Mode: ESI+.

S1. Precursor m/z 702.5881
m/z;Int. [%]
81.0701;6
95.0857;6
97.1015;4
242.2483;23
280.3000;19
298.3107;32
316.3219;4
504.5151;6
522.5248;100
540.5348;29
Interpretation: A weak lead: HexCer 34:0;O2, C40H79NO8, [M+H]+. (p = 0.62). tR 10.2 min.
Peaks:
  m/z 81.0701 C6H9+
  m/z 95.0857 C7H11+
  m/z 97.1015 C7H13+
  m/z 242.2483 C15H32NO+
  m/z 280.3000 C19H38N+
  m/z 298.3107 C19H40NO+
  m/z 316.3219 C19H42NO2+
  m/z 504.5151 C34H66NO+ (loss of C6H14O7)
  m/z 522.5248 C34H68NO2+ (loss of C6H12O6)
  m/z 540.5348 C34H70NO3+ (loss of C6H10O5)

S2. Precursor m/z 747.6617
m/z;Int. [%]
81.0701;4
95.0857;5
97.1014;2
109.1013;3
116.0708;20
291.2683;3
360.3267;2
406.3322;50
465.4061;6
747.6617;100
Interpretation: Candidate ion formulas, none certain: C46H87N2O5+ 0.12. Small ions: 116.0708 C5H10NO2+, 109.1013 C8H13+, 95.0857 C7H11+, 81.0701 C6H9+. tR 10.3 min.

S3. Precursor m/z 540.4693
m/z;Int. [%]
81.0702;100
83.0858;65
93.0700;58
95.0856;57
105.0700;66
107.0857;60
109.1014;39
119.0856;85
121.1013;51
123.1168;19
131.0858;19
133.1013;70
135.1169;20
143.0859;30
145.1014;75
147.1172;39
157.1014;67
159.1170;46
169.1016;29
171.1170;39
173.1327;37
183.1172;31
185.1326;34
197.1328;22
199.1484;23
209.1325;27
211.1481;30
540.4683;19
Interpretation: Small ions: 173.1327 C13H17+, 171.1170 C13H15+, 169.1016 C13H13+, 159.1170 C12H15+, 157.1014 C12H13+, 147.1172 C11H15+, 145.1014 C11H13+, 143.0859 C11H11+, 135.1169 C10H15+, 133.1013 C10H13+, 131.0858 C10H11+, 123.1168 C9H15+, 121.1013 C9H13+, 119.0856 C9H11+, 109.1014 C8H13+, 107.0857 C8H11+, 105.0700 C8H9+, 95.0856 C7H11+, 93.0700 C7H9+, 83.0858 C6H11+, 81.0702 C6H9+. tR 10.3 min.

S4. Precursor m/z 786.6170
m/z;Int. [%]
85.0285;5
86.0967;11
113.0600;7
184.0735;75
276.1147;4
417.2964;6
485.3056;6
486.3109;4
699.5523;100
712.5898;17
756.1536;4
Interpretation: Small ions: 86.0967 C5H12N+, 85.0285 C4H5O2+. tR 10.4 min.

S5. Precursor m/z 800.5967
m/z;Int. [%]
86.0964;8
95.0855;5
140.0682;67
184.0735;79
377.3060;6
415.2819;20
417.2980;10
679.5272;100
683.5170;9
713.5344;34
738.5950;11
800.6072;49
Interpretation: Small ions: 95.0855 C7H11+, 86.0964 C5H12N+. tR 10.2 min.

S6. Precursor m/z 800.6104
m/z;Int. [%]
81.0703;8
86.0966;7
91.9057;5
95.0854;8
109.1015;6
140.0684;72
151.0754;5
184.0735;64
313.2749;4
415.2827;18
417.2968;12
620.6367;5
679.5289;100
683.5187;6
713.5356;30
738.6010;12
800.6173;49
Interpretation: Small ions: 109.1015 C8H13+, 95.0854 C7H11+, 86.0966 C5H12N+, 81.0703 C6H9+. tR 10.3 min.

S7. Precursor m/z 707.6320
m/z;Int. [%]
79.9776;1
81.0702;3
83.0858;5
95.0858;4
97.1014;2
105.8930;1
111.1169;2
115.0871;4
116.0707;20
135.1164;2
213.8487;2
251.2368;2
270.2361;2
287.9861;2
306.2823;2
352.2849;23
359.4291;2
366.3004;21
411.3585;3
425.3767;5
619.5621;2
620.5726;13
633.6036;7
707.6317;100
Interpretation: Candidate ion formulas, none certain: C43H83N2O5+ 0.17. Small ions: 135.1164 C10H15+, 116.0707 C5H10NO2+, 115.0871 C5H11N2O+, 111.1169 C8H15+, 97.1014 C7H13+, 95.0858 C7H11+, 83.0858 C6H11+, 81.0702 C6H9+. tR 10.2 min.

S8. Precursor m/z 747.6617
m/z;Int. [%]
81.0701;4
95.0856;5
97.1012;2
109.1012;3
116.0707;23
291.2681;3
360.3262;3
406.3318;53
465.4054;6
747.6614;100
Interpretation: Candidate ion formulas, none certain: C46H87N2O5+ 0.12. Small ions: 116.0707 C5H10NO2+, 109.1012 C8H13+, 95.0856 C7H11+, 81.0701 C6H9+. tR 10.4 min.

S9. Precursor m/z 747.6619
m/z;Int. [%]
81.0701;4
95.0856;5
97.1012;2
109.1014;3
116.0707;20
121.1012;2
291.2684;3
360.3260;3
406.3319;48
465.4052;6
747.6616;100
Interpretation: Candidate ion formulas, none certain: C46H87N2O5+ 0.12. Small ions: 116.0707 C5H10NO2+, 109.1014 C8H13+, 95.0856 C7H11+, 81.0701 C6H9+. tR 10.5 min.

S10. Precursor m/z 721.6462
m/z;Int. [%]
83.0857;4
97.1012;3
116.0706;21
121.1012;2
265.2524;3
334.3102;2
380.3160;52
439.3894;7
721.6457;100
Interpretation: Candidate ion formulas, none certain: C44H85N2O5+ 0.16. Small ions: 116.0706 C5H10NO2+, 97.1012 C7H13+, 83.0857 C6H11+. tR 10.2 min.

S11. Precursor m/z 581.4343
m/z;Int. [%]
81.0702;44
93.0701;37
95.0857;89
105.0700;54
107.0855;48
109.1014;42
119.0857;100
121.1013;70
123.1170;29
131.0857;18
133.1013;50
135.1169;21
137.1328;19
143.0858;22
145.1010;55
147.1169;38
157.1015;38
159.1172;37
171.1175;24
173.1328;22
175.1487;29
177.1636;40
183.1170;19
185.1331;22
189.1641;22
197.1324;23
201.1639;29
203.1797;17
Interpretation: C41H57O2+; most likely C41H56O2 as [M+H]+. No structure assigned. (p = 0.72). tR 10.6 min.
Peaks:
  m/z 81.0702 C6H9+
  m/z 93.0701 C7H9+
  m/z 95.0857 C7H11+
  m/z 105.0700 C8H9+
  m/z 107.0855 C8H11+
  m/z 109.1014 C8H13+
  m/z 119.0857 C9H11+
  m/z 121.1013 C9H13+
  m/z 123.1170 C9H15+
  m/z 131.0857 C10H11+
  m/z 133.1013 C10H13+
  m/z 135.1169 C10H15+
  m/z 137.1328 C10H17+
  m/z 143.0858 C11H11+
  m/z 145.1010 C11H13+
  m/z 147.1169 C11H15+
  m/z 157.1015 C12H13+
  m/z 159.1172 C12H15+
  m/z 171.1175 C13H15+
  m/z 173.1328 C13H17+
  m/z 175.1487 C13H19+
  m/z 177.1636 C13H21+
  m/z 183.1170 C14H15+
  m/z 185.1331 C14H17+
  m/z 189.1641 C14H21+
  m/z 197.1324 C15H17+
  m/z 201.1639 C15H21+
  m/z 203.1797 C15H23+

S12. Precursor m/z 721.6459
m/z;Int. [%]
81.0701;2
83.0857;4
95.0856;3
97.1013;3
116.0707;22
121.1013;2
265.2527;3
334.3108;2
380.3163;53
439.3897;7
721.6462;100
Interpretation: Candidate ion formulas, none certain: C44H85N2O5+ 0.15. Small ions: 116.0707 C5H10NO2+, 97.1013 C7H13+, 95.0856 C7H11+, 83.0857 C6H11+. tR 10.3 min.

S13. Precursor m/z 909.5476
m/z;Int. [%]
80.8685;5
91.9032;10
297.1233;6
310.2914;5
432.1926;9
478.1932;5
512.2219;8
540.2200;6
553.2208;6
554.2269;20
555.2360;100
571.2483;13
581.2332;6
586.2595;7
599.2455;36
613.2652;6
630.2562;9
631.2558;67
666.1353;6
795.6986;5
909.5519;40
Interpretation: Best ion formula, uncertain: C55H74N4NaO6+. A better scan would help confirm this. (p = 0.73). tR 10.6 min.
Peaks:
  m/z 540.2200 C36H30NO4+
  m/z 553.2208 C33H30N4NaO3+
  m/z 581.2332 C37H34NaO5+
  m/z 599.2455 C39H35O6+
  m/z 613.2652 C37H38N2NaO5+
  m/z 630.2562 C36H37N3NaO6+
  m/z 909.5519 C55H74N4NaO6+ (precursor)

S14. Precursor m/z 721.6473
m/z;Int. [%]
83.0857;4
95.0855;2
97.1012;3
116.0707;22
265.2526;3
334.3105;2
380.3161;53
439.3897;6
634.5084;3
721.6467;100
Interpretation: Small ions: 116.0707 C5H10NO2+, 97.1012 C7H13+, 83.0857 C6H11+. tR 10.5 min.

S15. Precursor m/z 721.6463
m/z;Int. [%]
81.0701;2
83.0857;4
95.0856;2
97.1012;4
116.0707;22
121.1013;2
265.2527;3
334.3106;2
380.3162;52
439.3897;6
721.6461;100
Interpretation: Candidate ion formulas, none certain: C44H85N2O5+ 0.20. Small ions: 116.0707 C5H10NO2+, 97.1012 C7H13+, 83.0857 C6H11+. tR 10.4 min.

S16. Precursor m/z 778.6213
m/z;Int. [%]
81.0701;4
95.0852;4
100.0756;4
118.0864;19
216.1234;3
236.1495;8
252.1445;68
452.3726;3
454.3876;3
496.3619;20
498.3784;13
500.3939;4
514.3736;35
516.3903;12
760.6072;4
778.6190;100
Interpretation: Small ions: 118.0864 C5H12NO2+, 95.0852 C7H11+, 81.0701 C6H9+. tR 10.3 min.

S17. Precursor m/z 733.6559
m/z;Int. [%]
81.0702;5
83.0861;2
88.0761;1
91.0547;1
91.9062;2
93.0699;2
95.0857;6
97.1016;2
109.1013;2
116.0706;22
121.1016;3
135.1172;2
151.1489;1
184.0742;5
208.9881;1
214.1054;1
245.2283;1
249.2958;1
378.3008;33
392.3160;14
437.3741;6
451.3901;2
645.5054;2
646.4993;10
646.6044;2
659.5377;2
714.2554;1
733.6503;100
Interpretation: Small ions: 121.1016 C9H13+, 116.0706 C5H10NO2+, 109.1013 C8H13+, 97.1016 C7H13+, 95.0857 C7H11+, 83.0861 C6H11+, 81.0702 C6H9+. tR 10.2 min.

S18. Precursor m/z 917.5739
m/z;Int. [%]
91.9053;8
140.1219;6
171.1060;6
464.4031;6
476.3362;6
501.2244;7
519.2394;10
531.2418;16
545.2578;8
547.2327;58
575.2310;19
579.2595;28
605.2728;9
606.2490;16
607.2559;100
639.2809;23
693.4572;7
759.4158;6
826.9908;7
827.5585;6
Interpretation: Best ion formula, uncertain: C56H77N4O7+. A better scan would help confirm this. (p = 0.61). tR 10.4 min.
Peaks:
  m/z 464.4031 C31H50N3+
  m/z 547.2327 C33H31N4O4+
  m/z 575.2310 C34H31N4O5+
  m/z 579.2595 C34H35N4O5+
  m/z 605.2728 C36H37N4O5+
  m/z 606.2490 C37H36NO7+
  m/z 607.2559 C35H35N4O6+
  m/z 639.2809 C36H39N4O7+
  m/z 759.4158 C46H55N4O6+ (loss of C10H22O)
Structure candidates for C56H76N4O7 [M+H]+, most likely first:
  C=Cc1c(C)c2cc3nc(c4c5nc(cc6[nH]c(cc1[nH]2)c(C)c6CC)C(C)=C5C(=O)OC4(OC)C(=O)OC)C(CCC(=O)OCC=C(C)CCCC(C)CCCC(C)CCCC(C)C)C3C, p=0.26
  C=Cc1c2[nH]c(c1C)C=C1N=C(C(=C(O)C(=O)OC)C3=NC(=CC4=NC(=C2)C(C)=C4CC)C(C)=C3C(=O)OC)C(CCC(=O)OCC=C(C)CCCC(C)CCCC(C)CCCC(C)C)C1C, p=0.06
  other, p=0.68

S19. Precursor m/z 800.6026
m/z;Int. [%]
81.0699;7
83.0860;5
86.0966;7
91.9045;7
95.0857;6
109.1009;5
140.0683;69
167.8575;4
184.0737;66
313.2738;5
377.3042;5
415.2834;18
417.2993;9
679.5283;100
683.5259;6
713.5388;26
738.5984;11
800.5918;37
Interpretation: Small ions: 109.1009 C8H13+, 95.0857 C7H11+, 86.0966 C5H12N+, 83.0860 C6H11+, 81.0699 C6H9+. tR 10.2 min.

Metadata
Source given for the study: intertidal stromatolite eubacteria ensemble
Acquired on: Q Exactive
Preparation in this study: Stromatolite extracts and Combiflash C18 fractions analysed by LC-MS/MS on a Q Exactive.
Material: stromatolite
Flag: 3
Setting: intertidal pool
Data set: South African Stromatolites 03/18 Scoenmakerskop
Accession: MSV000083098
